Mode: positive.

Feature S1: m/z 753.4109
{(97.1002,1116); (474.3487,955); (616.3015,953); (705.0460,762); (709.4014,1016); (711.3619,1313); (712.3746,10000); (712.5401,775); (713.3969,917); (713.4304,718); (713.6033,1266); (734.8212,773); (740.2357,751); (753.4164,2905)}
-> Mass differences fit C3H6 to 711.3619. It comes off at 7.9 min.

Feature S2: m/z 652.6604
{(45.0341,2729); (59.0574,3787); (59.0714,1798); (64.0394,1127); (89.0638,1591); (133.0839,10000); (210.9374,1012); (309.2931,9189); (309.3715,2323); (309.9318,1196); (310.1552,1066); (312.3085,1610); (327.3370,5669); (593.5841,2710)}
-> Best ion formula, uncertain: C42H86NO3+. Much of the strong signal is not assigned to this ion. It comes off at 7.4 min.

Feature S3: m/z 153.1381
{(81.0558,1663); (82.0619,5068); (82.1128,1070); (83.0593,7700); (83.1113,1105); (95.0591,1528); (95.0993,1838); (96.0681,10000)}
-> Best ion formula, uncertain: C9H17N2+. It comes off at 9.7 min.
Peak formulas, by exact mass: m/z 83.0593 C4H7N2+ (loss of C5H10); m/z 95.0591 C5H7N2+ (loss of C4H10)

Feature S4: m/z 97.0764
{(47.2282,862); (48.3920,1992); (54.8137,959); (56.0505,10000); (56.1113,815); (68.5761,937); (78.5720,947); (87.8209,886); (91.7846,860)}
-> Composition C5H9N2+; not identified further. A better scan would help confirm this. It comes off at 8.4 min.

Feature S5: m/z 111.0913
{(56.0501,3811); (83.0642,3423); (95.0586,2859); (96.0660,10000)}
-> Composition C6H11N2+; not identified further. Much of the strong signal is not assigned to this ion. It comes off at 9.9 min.

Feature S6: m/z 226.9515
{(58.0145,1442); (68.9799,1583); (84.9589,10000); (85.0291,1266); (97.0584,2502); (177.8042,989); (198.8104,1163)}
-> Reads as inorganic or metal-containing ion. It comes off at 10.0 min.

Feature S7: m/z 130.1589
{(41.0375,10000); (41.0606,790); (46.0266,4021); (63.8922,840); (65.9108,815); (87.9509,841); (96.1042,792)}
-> Best ion formula, uncertain: C8H20N+. It comes off at 8.8 min.
Peak formulas, by exact mass: m/z 41.0375 C3H5+ (loss of C5H15N)

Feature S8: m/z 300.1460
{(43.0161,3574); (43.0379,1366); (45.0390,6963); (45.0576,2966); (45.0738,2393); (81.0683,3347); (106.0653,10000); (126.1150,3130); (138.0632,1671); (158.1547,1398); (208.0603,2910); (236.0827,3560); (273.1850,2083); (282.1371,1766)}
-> Unassigned. It comes off at 10.5 min.

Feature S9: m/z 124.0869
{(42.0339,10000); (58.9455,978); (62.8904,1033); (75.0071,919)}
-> C6H10N3+; most likely C6H9N3 as [M+H]+. No structure assigned. It comes off at 9.2 min.
Possible structures for C6H9N3 [M+H]+ (probability): benzene-1,3,5-triamine, Nc1cc(N)cc(N)c1: 30%; 3,3'-Iminobispropanenitrile, N#CCCNCCC#N: 12%; N-methyl-6-methylidene-1,2-dihydropyridazin-3-imine, C=C1C=CC(=NC)NN1: 9%; 2-amino-4,6-dimethylpyrimidine, Cc1cc(C)nc(N)n1: 5%; something else: 44%
Peak formulas, by exact mass: m/z 42.0339 C2H4N+ (loss of C4H6N2)

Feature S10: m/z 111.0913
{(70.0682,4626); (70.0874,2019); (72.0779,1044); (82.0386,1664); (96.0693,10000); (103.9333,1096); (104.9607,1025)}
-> Best ion formula, uncertain: C6H11N2+. It comes off at 9.1 min.

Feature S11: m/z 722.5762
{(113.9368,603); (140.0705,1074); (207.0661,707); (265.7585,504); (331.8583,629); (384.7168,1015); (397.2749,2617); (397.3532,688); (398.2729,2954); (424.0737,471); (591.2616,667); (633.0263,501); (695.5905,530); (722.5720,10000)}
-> Unknown. It comes off at 10.1 min.

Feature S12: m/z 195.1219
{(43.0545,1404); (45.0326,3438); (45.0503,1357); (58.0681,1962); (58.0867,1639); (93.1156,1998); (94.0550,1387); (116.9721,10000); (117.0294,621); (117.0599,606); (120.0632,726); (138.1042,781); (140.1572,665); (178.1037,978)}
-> Not annotated. It comes off at 8.7 min.

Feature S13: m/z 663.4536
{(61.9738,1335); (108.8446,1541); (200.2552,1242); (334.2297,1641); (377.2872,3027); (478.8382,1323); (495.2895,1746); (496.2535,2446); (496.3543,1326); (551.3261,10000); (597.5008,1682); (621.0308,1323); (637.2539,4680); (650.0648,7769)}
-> [M+H]+ of C42H63O4P; a weak lead is Tris(2,4-di-tert-butylphenyl)phosphate, CC(C)(C)c1ccc(OP(=O)(Oc2ccc(C(C)(C)C)cc2C(C)(C)C)Oc2ccc(C(C)(C)C)cc2C(C)(C)C)c(C(C)(C)C)c1 or something close to it. Much of the strong signal is not assigned to this ion. It comes off at 10.5 min.

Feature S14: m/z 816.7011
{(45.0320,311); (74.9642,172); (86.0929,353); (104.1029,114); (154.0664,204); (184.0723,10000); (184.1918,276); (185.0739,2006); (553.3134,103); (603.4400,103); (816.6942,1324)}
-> Tentatively the lipid SM 42:1;O2 (C47H95N2O6P, [M+H]+). What was isolated is the M+1 isotope of that ion. It comes off at 7.6 min.

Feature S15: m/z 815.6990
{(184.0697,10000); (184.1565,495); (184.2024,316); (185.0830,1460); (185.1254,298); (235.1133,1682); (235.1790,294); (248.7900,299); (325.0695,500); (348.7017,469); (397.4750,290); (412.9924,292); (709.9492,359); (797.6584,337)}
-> Composition C47H96N2O6P+; not identified further. It comes off at 7.5 min.

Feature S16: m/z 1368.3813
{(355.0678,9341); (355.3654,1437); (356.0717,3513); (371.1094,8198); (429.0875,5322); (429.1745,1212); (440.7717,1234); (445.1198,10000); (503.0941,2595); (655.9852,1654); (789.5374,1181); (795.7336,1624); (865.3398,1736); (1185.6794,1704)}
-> Reads as siloxane background ion. A better scan would help confirm this. It comes off at 8.3 min.

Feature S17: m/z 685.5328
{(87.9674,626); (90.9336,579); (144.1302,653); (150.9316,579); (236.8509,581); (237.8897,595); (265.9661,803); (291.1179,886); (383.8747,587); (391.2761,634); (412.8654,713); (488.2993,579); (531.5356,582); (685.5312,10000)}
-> Reads as inorganic or metal-containing ion. It comes off at 7.6 min.

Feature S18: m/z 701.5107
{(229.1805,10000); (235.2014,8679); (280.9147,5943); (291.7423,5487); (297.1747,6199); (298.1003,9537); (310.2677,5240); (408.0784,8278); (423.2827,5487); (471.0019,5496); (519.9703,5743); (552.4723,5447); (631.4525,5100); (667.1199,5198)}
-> Best ion formula, uncertain: C41H74KO6+. Another ion of the same compound would help confirm this. Much of the strong signal is not assigned to this ion. It comes off at 7.6 min.

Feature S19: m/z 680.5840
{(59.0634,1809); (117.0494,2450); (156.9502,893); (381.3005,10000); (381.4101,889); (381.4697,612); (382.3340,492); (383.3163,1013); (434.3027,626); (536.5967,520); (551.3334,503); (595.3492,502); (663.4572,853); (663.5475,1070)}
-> Best ion formula, uncertain: C41H78NO6+. It comes off at 7.6 min.
Peak formulas, by exact mass: m/z 381.3005 C23H41O4+; m/z 383.3163 C23H43O4+

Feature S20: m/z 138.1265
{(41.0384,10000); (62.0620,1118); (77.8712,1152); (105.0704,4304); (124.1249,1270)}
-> Unknown. It comes off at 9.1 min.

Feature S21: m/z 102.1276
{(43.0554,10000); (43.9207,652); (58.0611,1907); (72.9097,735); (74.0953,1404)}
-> Composition C6H16N+; not identified further. It comes off at 10.0 min.

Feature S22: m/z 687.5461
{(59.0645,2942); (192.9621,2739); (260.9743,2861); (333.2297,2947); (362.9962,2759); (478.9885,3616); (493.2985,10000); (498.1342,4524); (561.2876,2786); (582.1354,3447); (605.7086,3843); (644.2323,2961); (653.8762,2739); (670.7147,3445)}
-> Best ion formula, uncertain: C45H76KO2+. Another ion of the same compound would help confirm this. Much of the strong signal is not assigned to this ion. It comes off at 10.6 min.

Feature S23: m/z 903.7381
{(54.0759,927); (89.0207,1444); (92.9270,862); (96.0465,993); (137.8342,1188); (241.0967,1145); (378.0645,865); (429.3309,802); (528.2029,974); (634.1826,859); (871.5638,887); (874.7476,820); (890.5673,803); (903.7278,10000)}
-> Best ion formula, uncertain: C57H100NaO6+. Another ion of the same compound would help confirm this. It comes off at 10.4 min.

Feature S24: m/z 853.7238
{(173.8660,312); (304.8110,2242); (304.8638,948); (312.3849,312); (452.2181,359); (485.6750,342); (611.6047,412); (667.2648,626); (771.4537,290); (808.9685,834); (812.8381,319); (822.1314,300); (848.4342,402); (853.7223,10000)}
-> Composition C53H98NaO6+; not identified further. Another ion of the same compound would help confirm this. It comes off at 10.6 min.

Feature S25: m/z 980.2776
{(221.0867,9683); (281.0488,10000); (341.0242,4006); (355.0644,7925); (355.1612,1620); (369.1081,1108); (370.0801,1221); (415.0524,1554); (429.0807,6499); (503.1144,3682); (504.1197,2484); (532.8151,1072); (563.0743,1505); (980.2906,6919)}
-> Reads as siloxane background ion. A better scan would help confirm this. It comes off at 8.6 min.

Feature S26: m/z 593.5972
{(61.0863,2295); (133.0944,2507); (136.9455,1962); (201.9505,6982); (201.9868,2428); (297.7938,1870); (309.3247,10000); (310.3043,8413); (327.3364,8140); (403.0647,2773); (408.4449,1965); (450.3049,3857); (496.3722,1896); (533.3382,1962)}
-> C38H77N2O2+; most likely C38H76N2O2 as [M+H]+. No structure assigned. Much of the strong signal is not assigned to this ion. It comes off at 8.1 min.

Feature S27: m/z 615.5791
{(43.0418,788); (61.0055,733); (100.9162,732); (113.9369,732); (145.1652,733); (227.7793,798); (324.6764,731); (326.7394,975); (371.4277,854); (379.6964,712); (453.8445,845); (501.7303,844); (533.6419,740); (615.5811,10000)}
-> Best ion formula, uncertain: C38H76N2NaO2+. Another ion of the same compound would help confirm this. It comes off at 7.9 min.

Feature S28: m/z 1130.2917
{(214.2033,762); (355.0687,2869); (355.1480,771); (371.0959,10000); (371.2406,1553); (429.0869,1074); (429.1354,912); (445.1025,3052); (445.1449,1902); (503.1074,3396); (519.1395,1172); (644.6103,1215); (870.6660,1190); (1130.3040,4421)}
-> Reads as siloxane background ion. A better scan would help confirm this. It comes off at 7.9 min.

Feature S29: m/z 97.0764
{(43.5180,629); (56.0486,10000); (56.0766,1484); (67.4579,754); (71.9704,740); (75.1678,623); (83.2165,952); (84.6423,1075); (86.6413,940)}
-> Composition C5H9N2+; not identified further. It comes off at 9.3 min.
Peak formulas, by exact mass: m/z 56.0486 C3H6N+ (loss of C2H3N)

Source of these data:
Preparation in this study: Urine frozen at -80 C; analysed by Q-TOF LC-MS/MS in positive mode; pooled group samples injected at two volumes.
Sample metadata: run type: pooled QC; method: Q-TOF LC-MS/MS positive mode
Dataset: Metabolomics Workbench ST000329 - GNPS - Minimal change disease and focal segmental sclerosis in urine
